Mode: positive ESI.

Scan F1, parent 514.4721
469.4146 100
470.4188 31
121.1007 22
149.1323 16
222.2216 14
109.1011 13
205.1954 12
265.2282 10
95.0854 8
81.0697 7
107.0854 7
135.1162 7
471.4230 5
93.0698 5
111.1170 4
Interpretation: Best ion formula, uncertain: C33H60N3O+. Elutes at 17.8 min.
Assigned peaks: m/z 81.0697 C6H9+; m/z 93.0698 C7H9+; m/z 95.0854 C7H11+; m/z 107.0854 C8H11+; m/z 109.1011 C8H13+; m/z 111.1170 C8H15+; m/z 135.1162 C10H15+; m/z 149.1323 C11H17+; m/z 205.1954 C15H25+; m/z 222.2216 C15H28N+; m/z 265.2282 C16H29N2O+; m/z 469.4146 C31H53N2O+

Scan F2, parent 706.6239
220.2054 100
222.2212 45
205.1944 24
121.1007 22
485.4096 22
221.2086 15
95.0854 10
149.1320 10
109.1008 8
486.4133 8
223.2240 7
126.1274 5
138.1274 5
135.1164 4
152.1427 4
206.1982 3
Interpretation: Small ions: 149.1320 C11H17+, 126.1274 C8H16N+, 109.1008 C8H13+, 95.0854 C7H11+. No confident formula. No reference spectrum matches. Elutes at 17.9 min.

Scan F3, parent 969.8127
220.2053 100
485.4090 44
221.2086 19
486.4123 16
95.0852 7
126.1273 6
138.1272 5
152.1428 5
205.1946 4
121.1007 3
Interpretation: Small ions: 138.1272 C9H16N+, 126.1273 C8H16N+, 95.0852 C7H11+. No confident formula. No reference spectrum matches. Elutes at 18.0 min.

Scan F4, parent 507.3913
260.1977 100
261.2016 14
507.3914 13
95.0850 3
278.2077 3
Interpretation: Likely formula C31H52N2O2 ([M+Na]+, ion C31H52N2NaO2+). Another ion of the same compound would help confirm this. Elutes at 18.0 min.
Assigned peaks: m/z 260.1977 C15H27NNaO+; m/z 507.3914 C31H52N2NaO2+ precursor

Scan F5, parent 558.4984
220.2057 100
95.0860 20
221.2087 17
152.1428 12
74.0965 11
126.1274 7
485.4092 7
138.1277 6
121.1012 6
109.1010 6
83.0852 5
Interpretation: Small ions: 152.1428 C10H18N+, 138.1277 C9H16N+, 126.1274 C8H16N+, 109.1010 C8H13+, 95.0860 C7H11+, 74.0965 C4H12N+. Ranked ion formulas (unconfirmed): C35H64N3O2+ (90% of fragment height); C40H64N+ (83% of fragment height); C33H69NO3P+ (90% of fragment height). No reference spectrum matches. Elutes at 18.0 min.

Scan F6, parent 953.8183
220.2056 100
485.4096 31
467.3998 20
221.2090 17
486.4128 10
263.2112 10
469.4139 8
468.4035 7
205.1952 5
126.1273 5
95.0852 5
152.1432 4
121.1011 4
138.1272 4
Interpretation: Small ions: 126.1273 C8H16N+, 95.0852 C7H11+. No confident formula. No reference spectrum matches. Elutes at 18.0 min.

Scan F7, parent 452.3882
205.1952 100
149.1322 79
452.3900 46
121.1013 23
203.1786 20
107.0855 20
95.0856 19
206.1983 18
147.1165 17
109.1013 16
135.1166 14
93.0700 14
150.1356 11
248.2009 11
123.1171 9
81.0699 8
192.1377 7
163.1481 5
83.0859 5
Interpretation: Best ion formula, uncertain: C31H50NO+. Class: Prenol lipids. Elutes at 18.2 min.
Assigned peaks: m/z 81.0699 C6H9+; m/z 83.0859 C6H11+; m/z 93.0700 C7H9+; m/z 95.0856 C7H11+; m/z 107.0855 C8H11+; m/z 109.1013 C8H13+; m/z 123.1171 C9H15+; m/z 135.1166 C10H15+; m/z 147.1165 C11H15+; m/z 149.1322 C11H17+; m/z 163.1481 C12H19+; m/z 192.1377 C12H18NO+; m/z 203.1786 C15H23+; m/z 205.1952 C15H25+; m/z 248.2009 C16H26NO+; m/z 452.3900 C31H50NO+ precursor

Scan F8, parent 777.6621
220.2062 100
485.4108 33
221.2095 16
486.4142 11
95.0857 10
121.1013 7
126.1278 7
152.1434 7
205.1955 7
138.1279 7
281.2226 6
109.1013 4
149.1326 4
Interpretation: Small ions: 152.1434 C10H18N+, 138.1279 C9H16N+, 126.1278 C8H16N+, 95.0857 C7H11+. No confident formula. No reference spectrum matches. Elutes at 20.9 min.

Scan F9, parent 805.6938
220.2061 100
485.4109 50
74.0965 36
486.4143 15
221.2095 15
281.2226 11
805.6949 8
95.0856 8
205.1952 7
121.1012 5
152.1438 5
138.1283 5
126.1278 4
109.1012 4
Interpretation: Small ions: 95.0856 C7H11+, 74.0965 C4H12N+. No confident formula. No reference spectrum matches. Elutes at 20.9 min.

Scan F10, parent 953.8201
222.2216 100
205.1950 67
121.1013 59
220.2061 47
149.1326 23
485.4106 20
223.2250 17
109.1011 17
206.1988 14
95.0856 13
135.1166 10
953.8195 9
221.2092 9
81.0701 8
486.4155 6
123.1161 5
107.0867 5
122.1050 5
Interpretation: Small ions: 149.1326 C11H17+, 135.1166 C10H15+, 123.1161 C9H15+, 109.1011 C8H13+, 95.0856 C7H11+, 81.0701 C6H9+. No confident formula. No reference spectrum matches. Elutes at 20.9 min.

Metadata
Source: Dictyonella (sponge)
Sample: material: frozen sponge tissue; extract: dichloromethane-methanol (1:1); method: C18 reversed phase, positive ESI, Bruker ImpactII Qq-TOF; setting: Solomon Islands
Dataset: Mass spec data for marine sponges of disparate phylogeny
Tags: Marine sponge, Natural products
Repository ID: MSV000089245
